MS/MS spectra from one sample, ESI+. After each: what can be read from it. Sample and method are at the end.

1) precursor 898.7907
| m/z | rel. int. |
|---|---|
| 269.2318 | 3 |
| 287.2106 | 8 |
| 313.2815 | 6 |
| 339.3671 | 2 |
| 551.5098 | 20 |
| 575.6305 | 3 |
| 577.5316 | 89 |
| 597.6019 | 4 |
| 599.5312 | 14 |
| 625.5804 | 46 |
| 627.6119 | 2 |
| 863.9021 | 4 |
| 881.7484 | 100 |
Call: Composition C57H104NO6+; not identified further. Elutes at 1664 s.

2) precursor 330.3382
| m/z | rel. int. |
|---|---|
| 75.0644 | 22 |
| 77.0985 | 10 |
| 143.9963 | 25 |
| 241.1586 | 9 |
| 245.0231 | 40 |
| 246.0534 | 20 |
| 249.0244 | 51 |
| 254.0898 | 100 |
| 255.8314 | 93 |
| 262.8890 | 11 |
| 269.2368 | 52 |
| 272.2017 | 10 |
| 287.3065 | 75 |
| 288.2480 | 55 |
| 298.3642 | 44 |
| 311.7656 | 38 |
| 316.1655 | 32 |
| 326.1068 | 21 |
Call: Ion formula probably C20H44NO2+. Much of the strong signal is not assigned to this ion. Elutes at 1650 s.

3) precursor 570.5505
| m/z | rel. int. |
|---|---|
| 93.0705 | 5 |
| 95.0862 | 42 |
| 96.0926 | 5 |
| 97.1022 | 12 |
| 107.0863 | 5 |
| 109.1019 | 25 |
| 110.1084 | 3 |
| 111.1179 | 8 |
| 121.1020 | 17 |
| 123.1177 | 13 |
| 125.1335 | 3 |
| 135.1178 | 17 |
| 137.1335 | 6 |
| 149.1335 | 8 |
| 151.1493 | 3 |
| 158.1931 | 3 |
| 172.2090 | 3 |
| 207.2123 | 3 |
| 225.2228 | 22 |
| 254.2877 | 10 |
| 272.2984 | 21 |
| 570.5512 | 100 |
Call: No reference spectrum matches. No confident formula. Fragments with one fitting formula: 151.1493 C11H19+, 149.1335 C11H17+, 137.1335 C10H17+, 135.1178 C10H15+, 125.1335 C9H17+, 123.1177 C9H15+, 121.1020 C9H13+, 111.1179 C8H15+, 109.1019 C8H13+, 107.0863 C8H11+, 97.1022 C7H13+, 95.0862 C7H11+, 93.0705 C7H9+. Elutes at 1669 s.

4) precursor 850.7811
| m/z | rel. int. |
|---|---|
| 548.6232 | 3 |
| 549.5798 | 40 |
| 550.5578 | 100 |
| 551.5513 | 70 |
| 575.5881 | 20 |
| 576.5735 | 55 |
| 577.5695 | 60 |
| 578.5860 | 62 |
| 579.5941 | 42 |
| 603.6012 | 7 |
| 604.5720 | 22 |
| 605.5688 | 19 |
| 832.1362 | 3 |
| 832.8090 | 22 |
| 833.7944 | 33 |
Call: Ion formula probably C53H102NO6+. The selected precursor is its M+2 isotope peak. Elutes at 1670 s.

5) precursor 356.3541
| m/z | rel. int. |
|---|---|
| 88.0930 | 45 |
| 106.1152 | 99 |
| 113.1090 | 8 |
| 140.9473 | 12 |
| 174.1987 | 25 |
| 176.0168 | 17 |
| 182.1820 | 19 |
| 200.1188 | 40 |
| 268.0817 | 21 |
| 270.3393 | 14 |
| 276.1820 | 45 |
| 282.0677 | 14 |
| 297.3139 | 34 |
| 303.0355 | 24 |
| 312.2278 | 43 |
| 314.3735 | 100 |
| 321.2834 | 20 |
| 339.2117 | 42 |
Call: Ion formula probably C22H46NO2+. Much of the strong signal is not assigned to this ion. Elutes at 1648 s.

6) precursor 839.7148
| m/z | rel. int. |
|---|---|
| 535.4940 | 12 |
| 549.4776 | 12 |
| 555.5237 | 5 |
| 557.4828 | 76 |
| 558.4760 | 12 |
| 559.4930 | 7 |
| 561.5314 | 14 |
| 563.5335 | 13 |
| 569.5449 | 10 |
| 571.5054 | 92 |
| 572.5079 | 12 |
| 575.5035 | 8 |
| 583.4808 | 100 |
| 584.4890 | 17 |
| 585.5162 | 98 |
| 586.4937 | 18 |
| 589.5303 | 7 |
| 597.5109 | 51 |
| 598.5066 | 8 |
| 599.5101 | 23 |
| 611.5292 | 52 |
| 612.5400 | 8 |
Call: Composition C52H96NaO6+; not identified further. Another ion of the same compound would help confirm this. Elutes at 1658 s.

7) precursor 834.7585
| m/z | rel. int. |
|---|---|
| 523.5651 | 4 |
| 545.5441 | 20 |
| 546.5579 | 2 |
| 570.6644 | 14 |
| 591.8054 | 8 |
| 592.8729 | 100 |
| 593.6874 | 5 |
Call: Ion formula probably C52H100NO6+. This scan alone may not settle the call. Much of the strong signal is not assigned to this ion. Elutes at 1667 s.

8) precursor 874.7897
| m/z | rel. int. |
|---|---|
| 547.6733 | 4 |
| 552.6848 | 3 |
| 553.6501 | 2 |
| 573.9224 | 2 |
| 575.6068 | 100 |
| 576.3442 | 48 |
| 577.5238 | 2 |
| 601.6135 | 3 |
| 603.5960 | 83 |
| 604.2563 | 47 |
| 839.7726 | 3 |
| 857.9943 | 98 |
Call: Ion formula probably C55H104NO6+. Much of the strong signal is not assigned to this ion. Elutes at 1666 s.

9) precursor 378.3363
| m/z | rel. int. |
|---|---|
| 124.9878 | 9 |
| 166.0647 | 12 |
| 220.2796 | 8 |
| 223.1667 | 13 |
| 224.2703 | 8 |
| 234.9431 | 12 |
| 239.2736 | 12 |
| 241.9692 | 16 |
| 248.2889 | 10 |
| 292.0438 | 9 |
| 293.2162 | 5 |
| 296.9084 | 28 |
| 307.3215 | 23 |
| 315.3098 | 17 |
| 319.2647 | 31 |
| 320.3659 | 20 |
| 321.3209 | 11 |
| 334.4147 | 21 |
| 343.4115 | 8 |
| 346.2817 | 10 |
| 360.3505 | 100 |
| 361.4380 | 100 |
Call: Composition C22H45NNaO2+; not identified further. Another ion of the same compound would help confirm this. Much of the strong signal is not assigned to this ion. Elutes at 1661 s.

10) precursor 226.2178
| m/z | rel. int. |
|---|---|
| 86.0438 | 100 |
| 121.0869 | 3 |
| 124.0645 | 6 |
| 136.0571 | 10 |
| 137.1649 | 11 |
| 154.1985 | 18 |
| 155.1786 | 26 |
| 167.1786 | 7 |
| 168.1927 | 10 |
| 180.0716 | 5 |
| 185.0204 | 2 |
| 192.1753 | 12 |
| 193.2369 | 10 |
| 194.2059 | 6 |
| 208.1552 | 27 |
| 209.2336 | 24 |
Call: Ion formula probably C14H28NO+. This scan alone may not settle the call. Much of the strong signal is not assigned to this ion. Elutes at 1638 s.

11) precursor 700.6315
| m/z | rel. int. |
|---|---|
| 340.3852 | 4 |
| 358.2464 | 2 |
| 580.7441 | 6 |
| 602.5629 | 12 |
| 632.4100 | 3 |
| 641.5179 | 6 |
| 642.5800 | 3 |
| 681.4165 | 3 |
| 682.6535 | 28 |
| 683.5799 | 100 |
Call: Ion formula probably C42H86NO4S+. This scan alone may not settle the call. Much of the strong signal is not assigned to this ion. Elutes at 1632 s.

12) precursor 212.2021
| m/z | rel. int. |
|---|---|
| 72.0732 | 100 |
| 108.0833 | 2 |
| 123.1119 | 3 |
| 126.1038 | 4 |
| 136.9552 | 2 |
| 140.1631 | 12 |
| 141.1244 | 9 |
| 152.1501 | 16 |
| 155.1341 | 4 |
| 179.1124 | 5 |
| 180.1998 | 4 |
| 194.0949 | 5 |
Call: Ion formula probably C13H26NO+. This scan alone may not settle the call. Much of the strong signal is not assigned to this ion. Elutes at 1643 s.

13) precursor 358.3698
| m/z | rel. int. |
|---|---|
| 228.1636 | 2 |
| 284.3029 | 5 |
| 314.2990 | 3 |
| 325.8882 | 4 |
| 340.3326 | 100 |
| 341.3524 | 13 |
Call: Ion formula probably C22H48NO2+. Elutes at 1662 s.

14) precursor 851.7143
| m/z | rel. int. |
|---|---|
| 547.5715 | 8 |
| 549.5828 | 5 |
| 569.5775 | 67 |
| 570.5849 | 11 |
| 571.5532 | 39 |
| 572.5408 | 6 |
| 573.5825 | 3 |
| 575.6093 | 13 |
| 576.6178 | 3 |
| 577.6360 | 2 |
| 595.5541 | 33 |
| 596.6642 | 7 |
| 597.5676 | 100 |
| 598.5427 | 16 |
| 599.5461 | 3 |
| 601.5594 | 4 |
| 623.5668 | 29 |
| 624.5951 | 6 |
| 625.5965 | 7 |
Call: Composition C53H96NaO6+; not identified further. This scan alone may not settle the call. Much of the strong signal is not assigned to this ion. Elutes at 1644 s.

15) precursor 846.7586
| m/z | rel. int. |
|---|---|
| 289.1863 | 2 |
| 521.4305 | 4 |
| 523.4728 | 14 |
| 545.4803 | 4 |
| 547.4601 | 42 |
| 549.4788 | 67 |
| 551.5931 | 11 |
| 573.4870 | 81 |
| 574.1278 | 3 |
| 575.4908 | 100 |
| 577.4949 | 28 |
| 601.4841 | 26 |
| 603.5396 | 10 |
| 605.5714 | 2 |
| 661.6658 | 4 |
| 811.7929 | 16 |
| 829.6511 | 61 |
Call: Composition C53H100NO6+; not identified further. Elutes at 1650 s.

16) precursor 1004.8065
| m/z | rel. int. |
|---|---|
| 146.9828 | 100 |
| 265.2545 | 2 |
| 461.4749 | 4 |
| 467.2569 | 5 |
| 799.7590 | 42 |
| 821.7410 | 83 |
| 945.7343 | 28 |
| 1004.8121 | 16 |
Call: Ion C58H112NNaO8P+, likely [M+Na]+ of C58H112NO8P; structure open. (p = 0.96). Elutes at 1630 s.
Fragment ions: 1004.8121 C58H112NNaO8P+ precursor | 945.7343 C55H103NaO8P+ | 799.7590 C53H99O4+ | 146.9828 C2H5NaO4P+

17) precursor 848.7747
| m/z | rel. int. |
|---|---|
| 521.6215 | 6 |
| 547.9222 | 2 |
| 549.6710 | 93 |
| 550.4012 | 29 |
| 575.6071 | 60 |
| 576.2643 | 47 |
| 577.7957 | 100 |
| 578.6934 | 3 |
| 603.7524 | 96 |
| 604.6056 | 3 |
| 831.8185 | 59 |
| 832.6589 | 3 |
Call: Ion formula probably C53H102NO6+. Much of the strong signal is not assigned to this ion. Elutes at 1665 s.

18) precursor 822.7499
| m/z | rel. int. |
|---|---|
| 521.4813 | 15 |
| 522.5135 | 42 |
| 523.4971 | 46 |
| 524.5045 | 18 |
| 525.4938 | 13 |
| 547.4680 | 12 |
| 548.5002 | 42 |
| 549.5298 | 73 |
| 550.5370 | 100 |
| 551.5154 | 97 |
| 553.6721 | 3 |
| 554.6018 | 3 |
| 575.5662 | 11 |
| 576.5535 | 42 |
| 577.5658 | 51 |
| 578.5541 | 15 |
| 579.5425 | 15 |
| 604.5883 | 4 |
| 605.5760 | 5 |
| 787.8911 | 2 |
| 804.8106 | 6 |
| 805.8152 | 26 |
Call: Ion formula probably C51H98NO6+. The selected precursor is its M+2 isotope peak. Elutes at 1644 s.

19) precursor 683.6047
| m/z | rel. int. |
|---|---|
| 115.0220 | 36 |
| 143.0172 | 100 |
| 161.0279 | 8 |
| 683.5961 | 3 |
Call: Ion formula probably C42H83O4S+. (p = 0.76). Elutes at 1633 s.
Fragment ions: 161.0279 C6H9O3S+ | 143.0172 C6H7O2S+ | 115.0220 C5H7OS+

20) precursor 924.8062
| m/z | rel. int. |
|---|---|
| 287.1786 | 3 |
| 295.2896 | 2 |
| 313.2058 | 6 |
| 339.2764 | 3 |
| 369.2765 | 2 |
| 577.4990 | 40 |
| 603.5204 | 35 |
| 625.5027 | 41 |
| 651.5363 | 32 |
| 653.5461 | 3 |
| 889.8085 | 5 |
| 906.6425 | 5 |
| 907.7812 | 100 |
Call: Composition C59H106NO6+; not identified further. This scan alone may not settle the call. Elutes at 1663 s.

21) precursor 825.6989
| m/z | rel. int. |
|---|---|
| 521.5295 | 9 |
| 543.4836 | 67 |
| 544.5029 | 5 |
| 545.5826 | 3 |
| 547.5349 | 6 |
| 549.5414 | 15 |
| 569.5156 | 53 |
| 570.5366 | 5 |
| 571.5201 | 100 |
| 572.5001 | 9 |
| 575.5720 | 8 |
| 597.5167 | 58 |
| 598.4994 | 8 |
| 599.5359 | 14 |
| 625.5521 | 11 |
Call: Composition C51H94NaO6+; not identified further. This scan alone may not settle the call. Elutes at 1642 s.

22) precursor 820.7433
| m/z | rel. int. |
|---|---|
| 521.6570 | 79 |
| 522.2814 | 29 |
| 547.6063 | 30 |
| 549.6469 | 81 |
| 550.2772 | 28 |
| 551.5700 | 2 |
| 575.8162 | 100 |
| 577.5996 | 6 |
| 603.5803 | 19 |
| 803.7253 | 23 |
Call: Ion formula probably C51H98NO6+. Elutes at 1637 s.

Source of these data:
Sample origin: Homo sapiens
Mass spectrometer: LTQ Orbitrap Velos
Run details: treatment: viral protein N plasmid; material: cells; time: 48 h; strain: HEK293T
Project: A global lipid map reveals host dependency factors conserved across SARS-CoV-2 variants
